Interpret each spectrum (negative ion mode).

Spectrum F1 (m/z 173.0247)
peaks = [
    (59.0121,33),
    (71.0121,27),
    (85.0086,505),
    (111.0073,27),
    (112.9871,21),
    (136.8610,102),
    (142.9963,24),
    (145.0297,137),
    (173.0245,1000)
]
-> Neutral losses: CO to 145.0297. By mass alone: 71.0121 C3H3O2-, 59.0121 C2H3O2-. Elutes at 2.4 min. Collision energy 30.

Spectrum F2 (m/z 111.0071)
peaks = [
    (79.3481,263),
    (83.0123,1000,"C4H3O2- (CO lost)"),
    (85.7108,250),
    (101.5597,259)
]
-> Ion formula probably C5H3O3-. May be an in-source fragment. Confidence 0.81. Elutes at 2.4 min. Collision energy 30.

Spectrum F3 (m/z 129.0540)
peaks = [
    (57.0331,1000,"C3H5O- (C3H4O2 lost)"),
    (67.0173,972,"C4H3O- (C2H6O2 lost)"),
    (72.9915,638,"C2HO3- (C4H8 lost)"),
    (127.5039,481)
]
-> Ion formula probably C6H9O3-. Confidence 0.68. The spectrum may be mixed. Elutes at 2.4 min. Collision energy 30.
Chance of each structure for C6H10O3 [M-H]-: 3-methyloxolane-2-carboxylic acid, CC1CCOC1C(=O)O (0.12); 4-Acetylbutyric acid, CC(=O)CCCC(=O)O (0.04); none of these (0.84)

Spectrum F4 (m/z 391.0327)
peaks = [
    (189.0542,1000,"C11H9O3-"),
    (207.0652,141),
    (391.0324,1000,"C14H15O11S- (precursor)")
]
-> Ion C14H15O11S-, likely [M-H]- of C14H16O11S; structure open. Confidence 0.82. Elutes at 2.5 min. Collision energy 30.

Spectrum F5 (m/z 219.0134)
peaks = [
    (57.0327,520,"C3H5O- (C4H2O7 lost)"),
    (99.0074,938,"C4H3O3- (C3H4O5 lost)"),
    (109.1644,433),
    (111.0071,1000,"C5H3O3- (C2H4O5 lost)"),
    (140.3613,533),
    (195.7143,411),
    (201.3316,582)
]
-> Ion formula probably C7H7O8-. Confidence 0.88. Elutes at 2.6 min. Collision energy 30.

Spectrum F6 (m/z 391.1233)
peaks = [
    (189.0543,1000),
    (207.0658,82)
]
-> Formula candidates: C16H23O11- (score 0.66, explains 71%); C17H19N4O7- (score 0.30, explains 78%). The first would be C16H24O11 as [M-H]-. Assuming C16H23O11-: assigned ions: 207.0658 C11H11O4-, 189.0543 C11H9O3-. The spectrum may be mixed. Elutes at 2.7 min. Collision energy 30.

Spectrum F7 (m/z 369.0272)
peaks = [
    (79.9556,29),
    (137.0229,45,"C7H5O3-"),
    (151.0383,107,"C8H7O3-"),
    (179.0338,43,"C9H7O4- (C6H6O5S lost)"),
    (203.0700,97,"C12H11O3- (C3H2O6S lost)"),
    (205.0490,92,"C11H9O4- (C4H4O5S lost)"),
    (230.9955,174,"C8H7O6S- (C7H6O3 lost)"),
    (245.0806,291,"C14H13O4- (CO5S lost)"),
    (289.0707,683,"C15H13O6- (SO3 lost)"),
    (369.0266,1000,"C15H13O9S- (precursor)")
]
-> Tentatively Catechin 3'-sulfate, O=S(=O)(O)Oc1cc(C2Oc3cc(O)cc(O)c3CC2O)ccc1O or a related isomer (C15H14O9S, [M-H]-). Likely class: Flavonoids. Confidence 0.52. Elutes at 2.7 min. Collision energy 30.

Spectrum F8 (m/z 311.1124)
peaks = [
    (57.0329,45,"C3H5O-"),
    (71.0122,72,"C3H3O2-"),
    (73.0278,182,"C3H5O2-"),
    (97.0275,45,"C5H5O2-"),
    (99.0437,51,"C5H7O2-"),
    (107.0849,53,"C8H11-"),
    (109.0277,50,"C6H5O2-"),
    (121.0645,49,"C8H9O- (C7H10O6 lost)"),
    (135.0794,55,"C9H11O- (C6H8O6 lost)"),
    (139.0750,253,"C8H11O2- (C7H8O5 lost)"),
    (147.0798,59,"C10H11O- (C5H8O6 lost)"),
    (165.0899,71,"C10H13O2- (C5H6O5 lost)"),
    (169.1002,48,"C13H13- (C2H6O7 lost)"),
    (171.0800,58,"C12H11O- (C3H8O6 lost)"),
    (177.0542,51,"C10H9O3- (C5H10O4 lost)"),
    (177.0903,170,"C11H13O2- (C4H6O5 lost)"),
    (177.1275,184,"C12H17O- (C3H2O6 lost)"),
    (183.0108,43),
    (187.1113,662,"C13H15O- (C2H4O6 lost)"),
    (189.0537,204,"C11H9O3- (C4H10O4 lost)"),
    (191.1060,49,"C12H15O2- (C3H4O5 lost)"),
    (205.1217,1000,"C13H17O2- (C2H2O5 lost)"),
    (219.1015,161,"C13H15O3- (C2H4O4 lost)"),
    (221.0439,58,"C11H9O5- (C4H10O2 lost)"),
    (231.1010,290,"C14H15O3- (CH4O4 lost)"),
    (249.1121,376,"C14H17O4- (CH2O3 lost)"),
    (267.1220,144,"C14H19O5- (CO2 lost)"),
    (311.1126,575,"C15H19O7- (precursor)")
]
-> Ion C15H19O7-, likely [M-H]- of C15H20O7; structure open. Confidence 0.72. Elutes at 2.8 min. Collision energy 30.

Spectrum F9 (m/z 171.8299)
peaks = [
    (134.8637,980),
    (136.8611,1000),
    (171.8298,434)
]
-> Likely inorganic or metal-containing ion. This scan alone may not settle the call. Confidence 0.78. Elutes at 2.9 min. Collision energy 30.

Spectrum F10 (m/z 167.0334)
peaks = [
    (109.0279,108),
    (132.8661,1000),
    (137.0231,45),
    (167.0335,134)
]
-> Ion formula C8H7O4-; adduct and structure open. Much of the strong signal is not assigned to this ion. Elutes at 2.9 min. Collision energy 30.

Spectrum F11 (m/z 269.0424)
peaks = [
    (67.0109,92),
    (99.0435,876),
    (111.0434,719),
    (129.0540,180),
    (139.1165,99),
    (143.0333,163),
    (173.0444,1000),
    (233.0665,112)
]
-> Formula candidates: C8H14O8P- (score 0.72, explains 79%); C9H14ClO7- (score 0.10, explains 86%). The first would be C8H15O8P as [M-H]-. Assuming C8H14O8P-: fragment formulas: 173.0444 C7H9O5-, 143.0333 C6H7O4-, 129.0540 C6H9O3-, 111.0434 C6H7O2-, 99.0435 C5H7O2-. Elutes at 2.9 min. Collision energy 30.

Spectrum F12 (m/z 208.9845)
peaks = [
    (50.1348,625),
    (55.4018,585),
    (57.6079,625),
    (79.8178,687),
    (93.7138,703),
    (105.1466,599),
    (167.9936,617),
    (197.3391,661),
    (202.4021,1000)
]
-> Ion formula probably C6H6ClO6-. This ion alone may not settle the call. Much of the strong signal is not assigned to this ion. Elutes at 2.9 min. Collision energy 30.

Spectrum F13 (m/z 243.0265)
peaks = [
    (67.9991,55),
    (79.9557,341),
    (100.0024,137),
    (127.0385,278,"C6H7O3- (CH5ClO4 lost)"),
    (142.0646,237),
    (163.0598,1000,"C6H11O5- (CHClO2 lost)"),
    (165.0181,125),
    (203.0353,102),
    (207.0490,96,"C7H11O7- (HCl lost)")
]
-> Ion formula probably C7H12ClO7-. This ion alone may not settle the call. Confidence 0.80. Elutes at 2.9 min. Collision energy 30.

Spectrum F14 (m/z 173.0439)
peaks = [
    (59.0121,149,"C2H3O2- (C5H6O3 lost)"),
    (71.0121,294,"C3H3O2- (C4H6O3 lost)"),
    (81.0328,64,"C5H5O- (C2H4O4 lost)"),
    (83.0486,391,"C5H7O- (C2H2O4 lost)"),
    (93.0331,47,"C6H5O- (CH4O4 lost)"),
    (99.0074,54,"C4H3O3- (C3H6O2 lost)"),
    (99.0434,357,"C5H7O2- (C2H2O3 lost)"),
    (99.9242,196),
    (111.0436,498,"C6H7O2- (CH2O3 lost)"),
    (111.0800,84),
    (112.9864,202,"C4HO4- (C3H8O lost)"),
    (116.9270,45),
    (129.0541,76,"C6H9O3- (CO2 lost)"),
    (136.8615,290),
    (142.9966,66,"C5H3O5- (C2H6 lost)"),
    (154.9457,1000),
    (173.0437,66,"C7H9O5- (precursor)")
]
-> Ion formula probably C7H9O5-. Confidence 0.59. The spectrum may be mixed. Elutes at 2.9 min. Collision energy 30.

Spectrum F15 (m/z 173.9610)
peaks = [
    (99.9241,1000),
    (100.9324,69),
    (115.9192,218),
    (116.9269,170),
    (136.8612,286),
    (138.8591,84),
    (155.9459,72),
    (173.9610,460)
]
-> Likely inorganic or metal-containing ion. Confidence 0.80. Elutes at 2.9 min. Collision energy 30.

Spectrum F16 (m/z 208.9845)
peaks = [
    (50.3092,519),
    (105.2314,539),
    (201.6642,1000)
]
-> Ion formula probably C6H6ClO6-. This ion alone may not settle the call. Much of the strong signal is not assigned to this ion. Elutes at 3.0 min. Collision energy 30.

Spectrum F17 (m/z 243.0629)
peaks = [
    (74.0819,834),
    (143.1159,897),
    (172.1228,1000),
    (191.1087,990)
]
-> Ion formula C8H16ClO6-; adduct and structure open. This ion alone may not settle the call. Much of the strong signal is not assigned to this ion. Elutes at 3.1 min. Collision energy 30.

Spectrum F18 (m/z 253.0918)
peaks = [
    (54.2742,137),
    (55.6079,120),
    (95.7206,127),
    (97.5634,127),
    (157.5450,116),
    (163.0598,631,"C6H11O5- (C3H6O3 lost)"),
    (178.3906,121),
    (207.0852,1000,"C8H15O6- (CH2O2 lost)")
]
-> Ion formula C9H17O8-; adduct and structure open. Confidence 0.99. Elutes at 3.2 min. Collision energy 30.

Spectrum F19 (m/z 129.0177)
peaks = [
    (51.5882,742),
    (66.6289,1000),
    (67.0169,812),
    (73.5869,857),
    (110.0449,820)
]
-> Ion formula C5H5O4-; adduct and structure open. May be an in-source fragment. Much of the strong signal is not assigned to this ion. Elutes at 3.3 min. Collision energy 30.

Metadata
Species: Homo sapiens
Mass spectrometer: Thermo Q Exactive Plus Orbitrap
Study design: Jejunal lumen fluid was sampled from one human subject at about 30 minute intervals over 8 hours. Metabolite profiles across time give insight into gastrointestinal function, with diet and acetaminophen intake recorded.
Method: HILIC, negative mode
Material: jejunum lumen supernatant
Time: time point 7
Run details: factor: Time point 7
Data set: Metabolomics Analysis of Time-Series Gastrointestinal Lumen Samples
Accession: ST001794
